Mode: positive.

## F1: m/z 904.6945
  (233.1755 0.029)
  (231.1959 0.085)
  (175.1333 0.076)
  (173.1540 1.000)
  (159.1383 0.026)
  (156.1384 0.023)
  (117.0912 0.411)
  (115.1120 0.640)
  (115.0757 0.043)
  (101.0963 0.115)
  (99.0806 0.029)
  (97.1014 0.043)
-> Ion formula probably C46H98NO15+. Class: Organooxygen compounds. Estimated probability 0.66. RT 698 s.
Peak assignments: 231.1959 C13H27O3+; 175.1333 C9H19O3+; 173.1540 C10H21O2+; 117.0912 C6H13O2+; 115.1120 C7H15O+; 115.0757 C6H11O2+; 101.0963 C6H13O+; 97.1014 C7H13+
Structure candidates for C46H94O15 [M+NH4]+, most likely first: CCCCOCC(C)OCC(C)OCC(C)OCC(C)OCC(C)OCC(C)OCC(C)OCC(C)OCC(C)OCC(C)OCC(C)OCC(C)OCC(C)OCC(C)O 0.43; CCCCOC(C)COC(C)COC(C)COC(C)COC(C)COC(C)COC(C)COC(C)COC(C)COC(C)COC(C)COC(C)COC(C)COC(C)CO 0.09; other 0.48

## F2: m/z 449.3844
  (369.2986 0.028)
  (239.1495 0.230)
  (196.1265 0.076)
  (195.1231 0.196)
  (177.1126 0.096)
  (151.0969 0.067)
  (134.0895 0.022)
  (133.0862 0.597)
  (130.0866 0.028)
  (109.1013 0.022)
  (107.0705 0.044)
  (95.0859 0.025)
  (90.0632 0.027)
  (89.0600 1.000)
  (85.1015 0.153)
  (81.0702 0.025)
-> Tentatively CCCCCCCCCCCCCCCOCCOCCOCCOCCOCCO or a related isomer (C25H52O6, [M+H]+). Class: Organooxygen compounds. Estimated probability 0.59. RT 692 s.
Peak assignments: 239.1495 C10H23O6+; 195.1231 C8H19O5+; 151.0969 C6H15O4+; 107.0705 C4H11O3+; 85.1015 C6H13+
Structure candidates for C25H52O6 [M+H]+, most likely first: CCCCCCCCCCCCCCCOCCOCCOCCOCCOCCO 0.59; other 0.41

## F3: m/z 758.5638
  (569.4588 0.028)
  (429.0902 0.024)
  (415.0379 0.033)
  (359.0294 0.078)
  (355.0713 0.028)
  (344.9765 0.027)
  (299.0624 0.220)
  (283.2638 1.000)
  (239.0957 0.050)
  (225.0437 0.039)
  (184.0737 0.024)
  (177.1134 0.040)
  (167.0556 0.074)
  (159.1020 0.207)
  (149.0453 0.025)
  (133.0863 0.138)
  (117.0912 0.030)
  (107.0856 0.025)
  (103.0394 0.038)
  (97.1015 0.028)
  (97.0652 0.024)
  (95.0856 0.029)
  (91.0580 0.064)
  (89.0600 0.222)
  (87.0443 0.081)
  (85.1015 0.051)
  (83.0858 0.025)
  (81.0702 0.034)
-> Likely formula C38H76O13 ([M+NH4]+, ion C38H80NO13+). A better scan would help confirm this. Estimated probability 0.88. RT 685 s.
Peak assignments: 283.2638 C18H35O2+; 177.1134 C8H17O4+; 167.0556 C5H11O6+; 159.1020 C8H15O3+; 89.0600 C4H9O2+; 87.0443 C4H7O2+; 85.1015 C6H13+
Structure candidates for C38H76O13 [M+NH4]+, most likely first: CCCCCCCCCCCCCCCC(=O)OCCOCCOCCOCCOCCOCCOCCOCCOCCOCCOCCO 0.30; other 0.70

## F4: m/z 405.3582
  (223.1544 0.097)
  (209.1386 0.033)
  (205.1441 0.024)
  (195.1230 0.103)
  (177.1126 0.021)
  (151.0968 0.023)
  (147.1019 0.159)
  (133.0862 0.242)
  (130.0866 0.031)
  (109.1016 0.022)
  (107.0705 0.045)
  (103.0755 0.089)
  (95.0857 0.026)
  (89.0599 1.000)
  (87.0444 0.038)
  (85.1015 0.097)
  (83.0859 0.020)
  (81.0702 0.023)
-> Tentatively 2-[2-[2-(2-pentadecoxyethoxy)ethoxy]ethoxy]ethanol, CCCCCCCCCCCCCCCOCCOCCOCCOCCO or a related isomer (C23H48O5, [M+H]+). Estimated probability 0.67. RT 687 s.
Peak assignments: 223.1544 C10H23O5+ loss of C13H26; 195.1230 C8H19O5+; 147.1019 C7H15O3+; 107.0705 C4H11O3+; 103.0755 C5H11O2+; 85.1015 C6H13+
Structure candidates for C23H48O5 [M+H]+, most likely first: 2-[2-[2-(2-pentadecoxyethoxy)ethoxy]ethoxy]ethanol, CCCCCCCCCCCCCCCOCCOCCOCCOCCO 0.67; other 0.33

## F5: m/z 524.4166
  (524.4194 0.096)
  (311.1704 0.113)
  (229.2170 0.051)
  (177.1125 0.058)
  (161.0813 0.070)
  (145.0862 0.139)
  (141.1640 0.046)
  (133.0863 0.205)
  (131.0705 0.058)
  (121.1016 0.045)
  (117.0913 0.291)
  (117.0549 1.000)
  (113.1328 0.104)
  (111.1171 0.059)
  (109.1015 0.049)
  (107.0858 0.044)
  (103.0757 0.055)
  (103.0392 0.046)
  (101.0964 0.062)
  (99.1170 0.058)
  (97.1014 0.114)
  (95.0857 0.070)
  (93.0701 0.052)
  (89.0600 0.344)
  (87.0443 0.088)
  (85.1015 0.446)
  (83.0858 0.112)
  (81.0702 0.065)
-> Likely formula C27H54O8 ([M+NH4]+, ion C27H58NO8+). Estimated probability 0.87. RT 687 s.
Peak assignments: 524.4194 precursor; 311.1704 C13H27O8+; 229.2170 C14H29O2+; 161.0813 C7H13O4+; 145.0862 C7H13O3+; 141.1640 C10H21+; 131.0705 C6H11O3+; 121.1016 C9H13+; 117.0913 C6H13O2+; 117.0549 C5H9O3+; 113.1328 C8H17+; 111.1171 C8H15+; 109.1015 C8H13+; 107.0858 C8H11+; 103.0757 C5H11O2+; 103.0392 C4H7O3+; 101.0964 C6H13O+; 99.1170 C7H15+; 97.1014 C7H13+; 95.0857 C7H11+; 93.0701 C7H9+; 87.0443 C4H7O2+; 85.1015 C6H13+; 83.0858 C6H11+; 81.0702 C6H9+

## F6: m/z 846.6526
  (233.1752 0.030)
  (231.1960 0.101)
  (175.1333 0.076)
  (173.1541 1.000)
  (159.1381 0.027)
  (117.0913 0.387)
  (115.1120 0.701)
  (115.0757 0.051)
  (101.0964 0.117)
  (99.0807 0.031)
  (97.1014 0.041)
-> Likely formula C43H88O14 ([M+NH4]+, ion C43H92NO14+). Class: Organooxygen compounds. Estimated probability 0.84. RT 687 s.
Peak assignments: 231.1960 C13H27O3+; 175.1333 C9H19O3+; 173.1541 C10H21O2+; 117.0913 C6H13O2+; 115.1120 C7H15O+; 115.0757 C6H11O2+; 101.0964 C6H13O+; 97.1014 C7H13+
Structure candidates for C43H88O14 [M+NH4]+, most likely first: CCCCOCC(C)OCC(C)OCC(C)OCC(C)OCC(C)OCC(C)OCC(C)OCC(C)OCC(C)OCC(C)OCC(C)OCC(C)OCC(C)O (in silico) 0.17; CCCCOC(C)COC(C)COC(C)COC(C)COC(C)COC(C)COC(C)COC(C)COC(C)COC(C)COC(C)COC(C)COC(C)CO 0.09; other 0.74

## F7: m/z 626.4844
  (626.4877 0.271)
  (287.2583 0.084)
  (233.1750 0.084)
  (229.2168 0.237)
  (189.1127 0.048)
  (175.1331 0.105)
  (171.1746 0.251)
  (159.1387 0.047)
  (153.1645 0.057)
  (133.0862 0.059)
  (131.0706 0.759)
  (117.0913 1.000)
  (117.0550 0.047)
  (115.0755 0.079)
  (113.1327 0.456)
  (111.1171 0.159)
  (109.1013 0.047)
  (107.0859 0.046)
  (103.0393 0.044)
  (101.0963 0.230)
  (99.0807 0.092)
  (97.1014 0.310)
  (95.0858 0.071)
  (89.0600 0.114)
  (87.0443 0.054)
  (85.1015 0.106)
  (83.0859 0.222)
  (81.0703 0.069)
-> Likely formula C32H64O10 ([M+NH4]+, ion C32H68NO10+). Estimated probability 0.82. RT 694 s.
Peak assignments: 626.4877 precursor; 287.2583 C17H35O3+; 233.1750 C12H25O4+; 229.2168 C14H29O2+; 189.1127 C9H17O4+; 175.1331 C9H19O3+; 171.1746 C11H23O+; 159.1387 C9H19O2+; 153.1645 C11H21+; 131.0706 C6H11O3+; 117.0913 C6H13O2+; 117.0550 C5H9O3+; 115.0755 C6H11O2+; 113.1327 C8H17+; 111.1171 C8H15+; 109.1013 C8H13+; 107.0859 C8H11+; 103.0393 C4H7O3+; 101.0963 C6H13O+; 99.0807 C6H11O+; 97.1014 C7H13+; 95.0858 C7H11+; 89.0600 C4H9O2+; 87.0443 C4H7O2+; 85.1015 C6H13+; 83.0859 C6H11+; 81.0703 C6H9+

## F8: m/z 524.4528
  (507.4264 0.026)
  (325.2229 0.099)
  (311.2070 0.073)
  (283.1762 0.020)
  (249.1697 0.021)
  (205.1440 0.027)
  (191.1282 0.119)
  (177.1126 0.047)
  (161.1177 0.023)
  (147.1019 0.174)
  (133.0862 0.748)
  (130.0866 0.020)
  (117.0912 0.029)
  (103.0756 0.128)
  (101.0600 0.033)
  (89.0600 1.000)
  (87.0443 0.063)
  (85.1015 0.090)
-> Tentatively CCCCCCCCCCCCCCCCOCCOCCOCCOCCOCCOCCO or a related isomer (C28H58O7, [M+NH4]+). Class: Organooxygen compounds. Estimated probability 0.53. RT 695 s.
Peak assignments: 325.2229 C15H33O7+ loss of C13H29N; 311.2070 C14H31O7+; 191.1282 C9H19O4+; 147.1019 C7H15O3+; 103.0756 C5H11O2+; 87.0443 C4H7O2+; 85.1015 C6H13+
Structure candidates for C28H58O7 [M+NH4]+, most likely first: CCCCCCCCCCCCCCCCOCCOCCOCCOCCOCCOCCO 0.53; other 0.47

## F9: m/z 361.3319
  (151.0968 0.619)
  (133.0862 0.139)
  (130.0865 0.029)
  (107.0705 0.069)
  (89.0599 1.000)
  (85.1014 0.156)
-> [M+H]+ of C21H44O4; probably 2-[2-(2-pentadecoxyethoxy)ethoxy]ethanol, CCCCCCCCCCCCCCCOCCOCCOCCO or a near isomer. Estimated probability 0.74. RT 693 s.
Peak assignments: 151.0968 C6H15O4+; 107.0705 C4H11O3+; 85.1014 C6H13+
Structure candidates for C21H44O4 [M+H]+, most likely first: 2-[2-(2-pentadecoxyethoxy)ethoxy]ethanol, CCCCCCCCCCCCCCCOCCOCCOCCO 0.74; other 0.26

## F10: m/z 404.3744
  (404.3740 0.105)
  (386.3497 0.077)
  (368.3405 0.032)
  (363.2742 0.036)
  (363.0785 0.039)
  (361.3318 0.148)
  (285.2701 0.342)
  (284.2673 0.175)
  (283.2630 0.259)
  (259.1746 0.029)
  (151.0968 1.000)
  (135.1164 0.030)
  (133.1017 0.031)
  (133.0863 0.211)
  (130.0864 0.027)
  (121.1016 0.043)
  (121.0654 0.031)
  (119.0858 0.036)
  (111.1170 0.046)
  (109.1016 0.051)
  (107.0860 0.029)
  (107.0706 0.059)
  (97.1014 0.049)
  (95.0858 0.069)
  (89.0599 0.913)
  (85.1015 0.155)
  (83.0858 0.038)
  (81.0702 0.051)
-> Ion formula probably C23H50NO4+. Another ion of the same compound would help confirm this. Estimated probability 0.54. RT 698 s.
Peak assignments: 404.3740 precursor; 361.3318 C21H45O4+ loss of C2H5N; 151.0968 C6H15O4+; 121.1016 C9H13+; 111.1170 C8H15+; 109.1016 C8H13+; 107.0706 C4H11O3+; 97.1014 C7H13+; 95.0858 C7H11+; 85.1015 C6H13+; 81.0702 C6H9+

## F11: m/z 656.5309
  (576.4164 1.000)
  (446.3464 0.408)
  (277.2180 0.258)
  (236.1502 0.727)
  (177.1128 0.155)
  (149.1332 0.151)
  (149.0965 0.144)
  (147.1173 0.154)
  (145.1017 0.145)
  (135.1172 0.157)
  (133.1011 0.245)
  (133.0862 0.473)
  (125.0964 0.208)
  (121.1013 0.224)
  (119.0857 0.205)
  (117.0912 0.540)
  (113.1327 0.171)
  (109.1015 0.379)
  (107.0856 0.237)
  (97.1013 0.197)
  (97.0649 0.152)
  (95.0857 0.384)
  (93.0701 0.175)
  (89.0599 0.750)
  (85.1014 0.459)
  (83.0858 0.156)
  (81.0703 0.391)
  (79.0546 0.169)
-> Composition C34H74NO10+; not identified further. A better scan would help confirm this. Estimated probability 0.92. RT 697 s.
Peak assignments: 236.1502 C10H22NO5+; 149.1332 C11H17+; 149.0965 C10H13O+; 147.1173 C11H15+; 145.1017 C11H13+; 135.1172 C10H15+; 125.0964 C8H13O+; 121.1013 C9H13+; 119.0857 C9H11+; 117.0912 C6H13O2+; 113.1327 C8H17+; 109.1015 C8H13+; 107.0856 C8H11+; 97.1013 C7H13+; 97.0649 C6H9O+; 95.0857 C7H11+; 93.0701 C7H9+; 85.1014 C6H13+; 83.0858 C6H11+; 81.0703 C6H9+; 79.0546 C6H7+

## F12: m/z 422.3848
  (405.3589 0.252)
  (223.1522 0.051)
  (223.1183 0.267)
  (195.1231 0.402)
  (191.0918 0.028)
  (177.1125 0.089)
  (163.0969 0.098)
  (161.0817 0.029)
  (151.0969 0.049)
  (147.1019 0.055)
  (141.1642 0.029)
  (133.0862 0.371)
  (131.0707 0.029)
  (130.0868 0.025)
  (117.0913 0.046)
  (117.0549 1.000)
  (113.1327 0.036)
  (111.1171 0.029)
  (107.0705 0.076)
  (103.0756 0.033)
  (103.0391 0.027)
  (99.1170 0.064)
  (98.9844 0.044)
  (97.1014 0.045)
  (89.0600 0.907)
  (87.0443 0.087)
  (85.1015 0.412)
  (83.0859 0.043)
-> Ion formula probably C23H52NO5+. Estimated probability 0.63. RT 683 s.
Peak assignments: 405.3589 C23H49O5+ loss of NH3; 195.1231 C8H19O5+; 163.0969 C7H15O4+; 151.0969 C6H15O4+; 147.1019 C7H15O3+; 117.0913 C6H13O2+; 117.0549 C5H9O3+; 107.0705 C4H11O3+; 99.1170 C7H15+; 97.1014 C7H13+; 87.0443 C4H7O2+; 85.1015 C6H13+; 83.0859 C6H11+
Structure candidates for C23H48O5 [M+NH4]+, most likely first: 2-[2-[2-(2-pentadecoxyethoxy)ethoxy]ethoxy]ethanol, CCCCCCCCCCCCCCCOCCOCCOCCOCCO 0.37; other 0.63

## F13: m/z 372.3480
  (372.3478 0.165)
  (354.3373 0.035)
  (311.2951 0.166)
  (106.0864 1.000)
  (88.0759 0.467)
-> [M+H]+ of C22H45NO3; probably N,N-bis(2-hydroxyethyl)octadecanamide, CCCCCCCCCCCCCCCCCC(=O)N(CCO)CCO or a near isomer. Estimated probability 0.77. RT 685 s.
Peak assignments: 372.3478 precursor; 311.2951 C20H39O2+ loss of C2H7NO; 106.0864 C4H12NO2+; 88.0759 C4H10NO+
Structure candidates for C22H45NO3 [M+H]+, most likely first: N,N-bis(2-hydroxyethyl)octadecanamide, CCCCCCCCCCCCCCCCCC(=O)N(CCO)CCO 0.77; other 0.23

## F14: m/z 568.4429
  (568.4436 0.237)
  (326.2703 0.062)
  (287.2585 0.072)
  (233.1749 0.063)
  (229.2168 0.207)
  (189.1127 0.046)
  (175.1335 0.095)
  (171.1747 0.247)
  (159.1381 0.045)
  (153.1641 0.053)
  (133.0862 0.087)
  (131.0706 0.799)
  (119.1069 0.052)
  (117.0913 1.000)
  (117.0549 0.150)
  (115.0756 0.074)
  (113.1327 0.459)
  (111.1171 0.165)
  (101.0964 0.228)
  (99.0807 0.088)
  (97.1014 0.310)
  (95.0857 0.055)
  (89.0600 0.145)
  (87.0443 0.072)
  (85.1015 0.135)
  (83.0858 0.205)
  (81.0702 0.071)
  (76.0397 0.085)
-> Tentatively CCCCCCCCCCCCCCCOCCOCCOCCOCCOCCOCCOCC(=O)O or a related isomer (C29H58O9, [M+NH4]+). Class: Carboxylic acids and derivatives. A better scan would help confirm this. Estimated probability 0.63. RT 684 s.
Peak assignments: 568.4436 precursor; 287.2585 C17H35O3+; 233.1749 C12H25O4+; 229.2168 C14H29O2+; 189.1127 C9H17O4+; 175.1335 C9H19O3+; 171.1747 C11H23O+; 159.1381 C9H19O2+; 153.1641 C11H21+; 131.0706 C6H11O3+; 119.1069 C6H15O2+; 117.0913 C6H13O2+; 117.0549 C5H9O3+; 115.0756 C6H11O2+; 113.1327 C8H17+; 111.1171 C8H15+; 101.0964 C6H13O+; 99.0807 C6H11O+; 97.1014 C7H13+; 95.0857 C7H11+; 89.0600 C4H9O2+; 87.0443 C4H7O2+; 85.1015 C6H13+; 83.0858 C6H11+; 81.0702 C6H9+
Structure candidates for C29H58O9 [M+NH4]+, most likely first: CCCCCCCCCCCCCCCOCCOCCOCCOCCOCCOCCOCC(=O)O 0.63; other 0.37

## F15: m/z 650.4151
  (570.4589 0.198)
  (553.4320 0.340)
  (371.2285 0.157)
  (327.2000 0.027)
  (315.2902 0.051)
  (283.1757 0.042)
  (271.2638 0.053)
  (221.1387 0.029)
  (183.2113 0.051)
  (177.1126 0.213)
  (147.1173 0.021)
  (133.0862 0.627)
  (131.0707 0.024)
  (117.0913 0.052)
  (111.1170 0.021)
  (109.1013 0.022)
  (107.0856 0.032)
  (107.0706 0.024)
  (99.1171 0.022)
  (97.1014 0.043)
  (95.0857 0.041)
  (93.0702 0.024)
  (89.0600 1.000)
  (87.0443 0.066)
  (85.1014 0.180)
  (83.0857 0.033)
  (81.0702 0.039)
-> Tentatively CCCCCCCCCCCCCOCCOCCOCCOCCOCCOCCOCCOCCOS(=O)(=O)O or a related isomer (C29H60O12S, [M+NH4]+). Class: Organic sulfuric acids and derivatives. Estimated probability 0.51. RT 696 s.
Peak assignments: 553.4320 C29H61O9+ loss of H3NO3S; 371.2285 C16H35O9+; 315.2902 C19H39O3+; 283.1757 C12H27O7+; 271.2638 C17H35O2+; 183.2113 C13H27+; 177.1126 C8H17O4+; 117.0913 C6H13O2+; 97.1014 C7H13+; 95.0857 C7H11+; 89.0600 C4H9O2+; 87.0443 C4H7O2+; 85.1014 C6H13+
Structure candidates for C29H60O12S [M+NH4]+, most likely first: CCCCCCCCCCCCCOCCOCCOCCOCCOCCOCCOCCOCCOS(=O)(=O)O 0.40; other 0.60

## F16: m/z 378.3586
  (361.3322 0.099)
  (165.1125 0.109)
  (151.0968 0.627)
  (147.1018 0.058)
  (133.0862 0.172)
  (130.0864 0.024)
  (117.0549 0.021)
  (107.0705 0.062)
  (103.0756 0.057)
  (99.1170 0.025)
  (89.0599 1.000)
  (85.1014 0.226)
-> Tentatively 2-[2-(2-pentadecoxyethoxy)ethoxy]ethanol, CCCCCCCCCCCCCCCOCCOCCOCCO or a related isomer (C21H44O4, [M+NH4]+). Class: Organooxygen compounds. Estimated probability 0.65. RT 689 s.
Peak assignments: 361.3322 C21H45O4+ loss of NH3; 165.1125 C7H17O4+; 151.0968 C6H15O4+; 147.1018 C7H15O3+; 107.0705 C4H11O3+; 103.0756 C5H11O2+; 85.1014 C6H13+
Structure candidates for C21H44O4 [M+NH4]+, most likely first: 2-[2-(2-pentadecoxyethoxy)ethoxy]ethanol, CCCCCCCCCCCCCCCOCCOCCOCCO 0.65; other 0.35

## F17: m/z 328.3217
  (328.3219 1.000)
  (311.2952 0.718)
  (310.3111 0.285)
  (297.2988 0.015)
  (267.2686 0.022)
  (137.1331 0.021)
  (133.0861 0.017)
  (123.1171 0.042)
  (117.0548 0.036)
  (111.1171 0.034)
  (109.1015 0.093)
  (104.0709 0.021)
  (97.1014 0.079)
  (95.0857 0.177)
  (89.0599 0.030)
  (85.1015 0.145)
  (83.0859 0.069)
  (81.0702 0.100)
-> [M+H]+ of C20H41NO2; probably NAE 18:0, CCCCCCCCCCCCCCCCCC(=O)NCCO or a near isomer. Class: Organonitrogen compounds. Estimated probability 0.82. RT 691 s.
Peak assignments: 328.3219 precursor; 311.2952 C20H39O2+ loss of NH3; 310.3111 C20H40NO+ loss of H2O; 123.1171 C9H15+; 111.1171 C8H15+; 109.1015 C8H13+; 97.1014 C7H13+; 95.0857 C7H11+; 85.1015 C6H13+; 83.0859 C6H11+; 81.0702 C6H9+
Structure candidates for C20H41NO2 [M+H]+, most likely first: NAE 18:0, CCCCCCCCCCCCCCCCCC(=O)NCCO 0.82; other 0.18

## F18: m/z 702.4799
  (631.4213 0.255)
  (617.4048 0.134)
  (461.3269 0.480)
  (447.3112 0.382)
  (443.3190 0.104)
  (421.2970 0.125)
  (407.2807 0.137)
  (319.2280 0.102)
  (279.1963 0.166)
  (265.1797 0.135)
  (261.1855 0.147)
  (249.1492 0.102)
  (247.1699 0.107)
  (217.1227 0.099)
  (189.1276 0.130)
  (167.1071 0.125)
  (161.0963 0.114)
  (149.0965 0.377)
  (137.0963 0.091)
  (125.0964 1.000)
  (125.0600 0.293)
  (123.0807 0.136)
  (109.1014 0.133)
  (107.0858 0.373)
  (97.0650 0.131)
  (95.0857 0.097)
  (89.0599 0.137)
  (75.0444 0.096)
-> Tentatively CCC1(C2OC(C3OC(O)(CO)C(C)CC3C)CC2C)CCC(C2(C)CCC3(CC(OC)C(C)C(C(C)C(OC)C(C)C(=O)O)O3)O2)O1 or a related isomer (C37H64O11, [M+NH4]+). Class: Fatty Acyls. Estimated probability 0.52. RT 695 s.
Peak assignments: 631.4213 C37H59O8+ loss of H9NO3; 617.4048 C36H57O8+ loss of CH11NO3; 407.2807 C24H39O5+; 319.2280 C20H31O3+; 279.1963 C17H27O3+; 265.1797 C16H25O3+; 261.1855 C17H25O2+; 249.1492 C15H21O3+; 247.1699 C16H23O2+; 217.1227 C14H17O2+; 189.1276 C13H17O+; 167.1071 C10H15O2+; 161.0963 C11H13O+; 149.0965 C10H13O+; 137.0963 C9H13O+; 125.0964 C8H13O+; 125.0600 C7H9O2+; 123.0807 C8H11O+; 109.1014 C8H13+; 107.0858 C8H11+; 97.0650 C6H9O+; 95.0857 C7H11+; 75.0444 C3H7O2+

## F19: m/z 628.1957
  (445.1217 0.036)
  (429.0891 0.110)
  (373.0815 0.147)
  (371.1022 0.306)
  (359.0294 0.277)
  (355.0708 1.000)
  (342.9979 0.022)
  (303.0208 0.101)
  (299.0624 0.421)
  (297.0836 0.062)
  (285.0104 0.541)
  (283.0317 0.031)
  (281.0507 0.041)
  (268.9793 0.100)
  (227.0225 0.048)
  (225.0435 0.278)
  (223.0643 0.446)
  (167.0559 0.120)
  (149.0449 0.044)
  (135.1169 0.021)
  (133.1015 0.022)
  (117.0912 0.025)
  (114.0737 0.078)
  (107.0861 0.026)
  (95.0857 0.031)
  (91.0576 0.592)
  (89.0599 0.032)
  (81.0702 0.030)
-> Reads as siloxane background ion. Estimated probability 0.95. RT 692 s.

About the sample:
Source given for the study: environmental samples
Mass spectrometer: Q Exactive
Study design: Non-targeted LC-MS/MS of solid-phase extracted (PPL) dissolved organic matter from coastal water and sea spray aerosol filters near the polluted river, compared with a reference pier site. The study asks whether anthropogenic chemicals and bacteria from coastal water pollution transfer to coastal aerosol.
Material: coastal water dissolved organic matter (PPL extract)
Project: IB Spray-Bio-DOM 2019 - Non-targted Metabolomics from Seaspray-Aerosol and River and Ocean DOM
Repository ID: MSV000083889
